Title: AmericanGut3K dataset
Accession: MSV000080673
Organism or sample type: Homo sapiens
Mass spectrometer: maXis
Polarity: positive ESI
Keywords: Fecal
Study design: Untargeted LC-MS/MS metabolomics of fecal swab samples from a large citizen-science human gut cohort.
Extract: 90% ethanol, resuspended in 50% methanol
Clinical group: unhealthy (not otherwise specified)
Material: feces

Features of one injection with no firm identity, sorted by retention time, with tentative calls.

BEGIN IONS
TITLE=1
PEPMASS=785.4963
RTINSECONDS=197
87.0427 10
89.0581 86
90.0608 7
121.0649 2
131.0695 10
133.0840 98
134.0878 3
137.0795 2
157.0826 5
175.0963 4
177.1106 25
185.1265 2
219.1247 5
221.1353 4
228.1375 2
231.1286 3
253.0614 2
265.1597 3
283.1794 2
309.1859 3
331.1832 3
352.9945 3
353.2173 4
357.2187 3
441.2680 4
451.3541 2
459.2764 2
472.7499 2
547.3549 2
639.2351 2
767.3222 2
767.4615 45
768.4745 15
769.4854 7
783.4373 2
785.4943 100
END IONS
Ion formula probably C34H74NO18+. The selected precursor is its M+1 isotope peak.

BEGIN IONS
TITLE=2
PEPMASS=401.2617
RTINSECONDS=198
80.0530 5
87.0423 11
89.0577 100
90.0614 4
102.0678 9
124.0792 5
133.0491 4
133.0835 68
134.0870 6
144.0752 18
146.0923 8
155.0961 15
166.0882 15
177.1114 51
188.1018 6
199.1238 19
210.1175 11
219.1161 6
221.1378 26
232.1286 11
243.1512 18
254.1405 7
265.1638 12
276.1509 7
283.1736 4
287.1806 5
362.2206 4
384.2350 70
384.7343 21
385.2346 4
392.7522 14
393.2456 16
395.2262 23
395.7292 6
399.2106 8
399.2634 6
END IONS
Ion formula probably C20H37N2O6+. A better scan would help confirm this. Some main peaks are unassigned, so the spectrum may be mixed.

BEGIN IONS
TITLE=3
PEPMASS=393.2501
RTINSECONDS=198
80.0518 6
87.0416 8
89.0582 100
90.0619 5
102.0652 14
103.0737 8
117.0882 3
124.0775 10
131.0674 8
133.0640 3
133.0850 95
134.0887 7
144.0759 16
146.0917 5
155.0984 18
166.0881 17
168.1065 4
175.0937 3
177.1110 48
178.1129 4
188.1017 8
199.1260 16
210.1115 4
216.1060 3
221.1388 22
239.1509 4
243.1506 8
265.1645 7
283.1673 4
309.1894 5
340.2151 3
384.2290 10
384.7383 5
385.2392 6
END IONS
Small ions: 144.0759 C5H10N3O2+, 102.0652 C3H8N3O+. Formula: undetermined. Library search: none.

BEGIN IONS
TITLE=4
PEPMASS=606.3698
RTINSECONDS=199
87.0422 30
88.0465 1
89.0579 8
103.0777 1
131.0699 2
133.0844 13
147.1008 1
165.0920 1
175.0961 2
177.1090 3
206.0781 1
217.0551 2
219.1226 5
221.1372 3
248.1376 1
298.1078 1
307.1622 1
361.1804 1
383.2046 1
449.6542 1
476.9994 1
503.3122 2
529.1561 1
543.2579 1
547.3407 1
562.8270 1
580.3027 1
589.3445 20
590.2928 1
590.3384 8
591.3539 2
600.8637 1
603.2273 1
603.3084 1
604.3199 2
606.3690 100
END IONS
Ion formula probably C26H56NO14+. A better scan would help confirm this.

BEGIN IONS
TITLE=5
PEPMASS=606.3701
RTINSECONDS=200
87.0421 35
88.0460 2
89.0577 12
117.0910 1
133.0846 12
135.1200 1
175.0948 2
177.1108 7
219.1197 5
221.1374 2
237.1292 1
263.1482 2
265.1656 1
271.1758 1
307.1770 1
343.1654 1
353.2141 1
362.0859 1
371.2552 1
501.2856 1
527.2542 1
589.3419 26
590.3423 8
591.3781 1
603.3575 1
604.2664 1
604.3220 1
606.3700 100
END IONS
Ion formula probably C26H56NO14+. A better scan would help confirm this.

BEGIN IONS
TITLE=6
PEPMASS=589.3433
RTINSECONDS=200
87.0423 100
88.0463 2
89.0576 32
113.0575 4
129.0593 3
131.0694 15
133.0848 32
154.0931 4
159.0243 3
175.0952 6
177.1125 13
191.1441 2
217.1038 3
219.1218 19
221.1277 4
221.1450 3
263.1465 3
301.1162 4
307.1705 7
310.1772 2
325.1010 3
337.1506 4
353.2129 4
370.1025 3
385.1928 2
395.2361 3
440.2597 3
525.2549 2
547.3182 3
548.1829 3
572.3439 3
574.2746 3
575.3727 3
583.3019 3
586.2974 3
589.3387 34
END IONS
Ion formula probably C26H53O14+. A better scan would help confirm this. Some main peaks are unassigned, so the spectrum may be mixed.

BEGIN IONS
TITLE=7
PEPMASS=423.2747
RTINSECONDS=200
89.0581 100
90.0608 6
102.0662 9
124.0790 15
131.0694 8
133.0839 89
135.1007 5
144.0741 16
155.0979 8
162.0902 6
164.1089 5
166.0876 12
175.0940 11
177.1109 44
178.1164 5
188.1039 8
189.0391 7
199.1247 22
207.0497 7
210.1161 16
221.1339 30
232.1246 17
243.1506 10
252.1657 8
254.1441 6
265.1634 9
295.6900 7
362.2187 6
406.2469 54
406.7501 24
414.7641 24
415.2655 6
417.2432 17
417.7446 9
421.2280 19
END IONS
Losses from the precursor: NH3 to 406.2469. Formula: undetermined. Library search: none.

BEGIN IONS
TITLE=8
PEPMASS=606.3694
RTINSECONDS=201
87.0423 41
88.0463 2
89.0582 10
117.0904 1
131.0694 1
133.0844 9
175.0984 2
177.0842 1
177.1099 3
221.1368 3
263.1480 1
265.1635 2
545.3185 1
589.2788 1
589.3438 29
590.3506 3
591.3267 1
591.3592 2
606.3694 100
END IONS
Ion formula probably C26H56NO14+. A better scan would help confirm this.

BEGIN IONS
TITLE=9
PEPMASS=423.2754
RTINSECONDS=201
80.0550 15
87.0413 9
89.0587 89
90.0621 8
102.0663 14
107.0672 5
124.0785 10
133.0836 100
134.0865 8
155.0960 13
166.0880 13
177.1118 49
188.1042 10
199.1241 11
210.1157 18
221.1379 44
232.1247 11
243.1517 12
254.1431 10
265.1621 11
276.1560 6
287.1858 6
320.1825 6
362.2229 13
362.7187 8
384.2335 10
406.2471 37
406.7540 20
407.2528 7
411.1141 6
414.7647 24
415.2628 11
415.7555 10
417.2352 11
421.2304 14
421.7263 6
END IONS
Losses from the precursor: NH3 to 406.2471. Small ions: 89.0587 C4H9O2+. Often a marker: 89.0587 (polyethylene glycol unit); isomers are possible. Formula: undetermined. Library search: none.

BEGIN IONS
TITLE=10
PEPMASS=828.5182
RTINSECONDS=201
87.0446 5 C4H7O2+
89.0588 40 C4H9O2+ (*CCOCCO)
131.0681 4
133.0854 42 C6H13O3+ (*CCOCCOCCO)
134.0874 4
139.0844 2
151.0731 3
169.0355 3
177.1099 21
221.1254 3
225.1585 2
231.1682 4
263.0560 2 C13H11O6+
291.1600 4 C17H23O4+
298.0630 2
306.1777 2
309.1644 3 C24H21+
311.1926 2
356.9367 2
388.1249 2 C16H22NO10+
420.1851 3 C18H30NO10+
441.2722 2
473.2420 3
492.6906 2
499.2810 3
521.1705 2
530.8287 2
560.1395 2
627.1539 2
646.6870 3
651.3582 2
808.3727 2
811.4878 20 C36H75O19+
812.4809 7 C35H74NO19+
826.5013 3
828.5195 100 C36H78NO19+ precursor
END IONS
[M+NH4]+ of C36H74O19, probably OCCOCCOCCOCCOCCOCCOCCOCCOCCOCCOCCOCCOCCOCCOCCOCCOCCOCCO.
Ranked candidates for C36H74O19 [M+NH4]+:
- OCCOCCOCCOCCOCCOCCOCCOCCOCCOCCOCCOCCOCCOCCOCCOCCOCCOCCO 0.71
- something else 0.29

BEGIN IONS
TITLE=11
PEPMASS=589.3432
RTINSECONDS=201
87.0430 100 C4H7O2+
88.0396 7
89.0580 47
115.0732 8
128.0596 5
131.0706 7 C6H11O3+
133.0843 27
144.0768 4
162.0535 4
163.0886 4
167.0785 5
169.0865 4 C9H13O3+
175.0990 6
177.1102 17
179.0852 4
192.0726 4
219.1224 11 C10H19O5+
223.1491 5 C17H19+
240.1243 4
277.0514 4
282.3193 4
316.1475 4
332.1699 4
337.2038 4
351.2050 5
363.1268 4
369.2229 5
407.1550 4
438.2357 4
476.2931 5
530.2641 4
573.3340 5
573.3514 5
575.3589 4
587.2867 5
589.3437 42 C26H53O14+ precursor
END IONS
Ion C26H53O14+, likely [M+H]+ of C26H52O14; structure open. A better scan would help confirm this.
Ranked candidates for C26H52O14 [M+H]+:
- CC(=O)OCCOCCOCCOCCOCCOCCOCCOCCOCCOCCOCCOCCO (in silico) 0.16
- COC(=O)CCOCCOCCOCCOCCOCCOCCOCCOCCOCCOCCOCCO 0.04
- something else 0.80

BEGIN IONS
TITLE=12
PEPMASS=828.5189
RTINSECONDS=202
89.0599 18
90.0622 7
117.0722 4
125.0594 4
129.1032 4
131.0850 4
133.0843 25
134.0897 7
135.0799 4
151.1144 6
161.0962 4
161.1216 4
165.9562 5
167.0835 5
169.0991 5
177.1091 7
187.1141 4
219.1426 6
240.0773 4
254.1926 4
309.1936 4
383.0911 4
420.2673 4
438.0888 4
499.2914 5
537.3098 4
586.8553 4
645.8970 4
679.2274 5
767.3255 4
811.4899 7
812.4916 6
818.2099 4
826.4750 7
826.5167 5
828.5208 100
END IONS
Ion formula probably C36H78NO19+. A better scan would help confirm this.

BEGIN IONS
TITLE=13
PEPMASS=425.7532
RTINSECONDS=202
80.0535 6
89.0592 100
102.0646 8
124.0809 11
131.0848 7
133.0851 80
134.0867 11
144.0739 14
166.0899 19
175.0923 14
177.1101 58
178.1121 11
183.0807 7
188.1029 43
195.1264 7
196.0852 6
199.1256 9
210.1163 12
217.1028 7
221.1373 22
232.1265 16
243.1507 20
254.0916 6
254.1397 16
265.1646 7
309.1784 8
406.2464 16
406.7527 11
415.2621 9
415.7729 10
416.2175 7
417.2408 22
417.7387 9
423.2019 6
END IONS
Small ions: 131.0848 C10H11+, 89.0592 C4H9O2+. Often a marker: 89.0592 (polyethylene glycol unit); isomers are possible. Formula: undetermined. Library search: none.

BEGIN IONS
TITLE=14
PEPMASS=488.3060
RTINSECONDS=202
89.0585 24 C4H9O2+
101.0587 100 C5H9O2+
133.0858 30 C6H13O3+
137.1332 5 C10H17+
145.0824 6
159.0729 4
175.1165 4
197.1298 9
199.0708 7
199.1407 5
205.1138 4
207.1114 4
215.1433 6 C15H19O+
216.9610 4
221.1363 6
225.1644 4 C17H21+
233.1335 8
253.1133 4
265.1401 4
280.1380 4
284.1167 4
326.1783 4 C13H28NO8+
332.0721 4
398.2641 5
403.2943 5
405.3126 6
429.2782 4
453.2551 5
471.2770 36 C21H43O11+
472.2830 9
473.2902 4
485.2358 7
485.3258 12
486.2456 6
486.2954 5
488.3089 43 C21H46NO11+ precursor
END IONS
Ion formula probably C21H46NO11+.

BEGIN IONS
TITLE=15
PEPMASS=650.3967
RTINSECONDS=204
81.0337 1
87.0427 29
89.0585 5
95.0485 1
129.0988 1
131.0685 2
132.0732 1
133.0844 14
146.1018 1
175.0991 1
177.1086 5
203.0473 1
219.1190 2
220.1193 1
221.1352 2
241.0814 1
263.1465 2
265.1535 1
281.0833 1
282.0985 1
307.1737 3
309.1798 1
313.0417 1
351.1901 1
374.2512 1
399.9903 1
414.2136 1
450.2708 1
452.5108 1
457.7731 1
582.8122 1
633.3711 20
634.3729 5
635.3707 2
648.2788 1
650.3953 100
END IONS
The ion is C28H60NO15+. A better scan would help confirm this.

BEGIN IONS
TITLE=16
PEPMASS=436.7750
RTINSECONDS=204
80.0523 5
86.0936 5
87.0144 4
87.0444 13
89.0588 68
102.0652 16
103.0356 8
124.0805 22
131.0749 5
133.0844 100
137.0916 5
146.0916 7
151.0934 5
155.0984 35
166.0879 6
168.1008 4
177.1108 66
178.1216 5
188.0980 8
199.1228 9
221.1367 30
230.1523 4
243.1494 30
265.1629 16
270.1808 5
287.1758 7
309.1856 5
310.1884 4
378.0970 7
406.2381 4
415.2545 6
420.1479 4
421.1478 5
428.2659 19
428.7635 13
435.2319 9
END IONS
Small ions: 146.0916 C5H12N3O2+, 102.0652 C3H8N3O+, 89.0588 C4H9O2+, 87.0444 C4H7O2+. Often a marker: 89.0588 (polyethylene glycol unit); isomers are possible. Formula: undetermined. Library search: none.
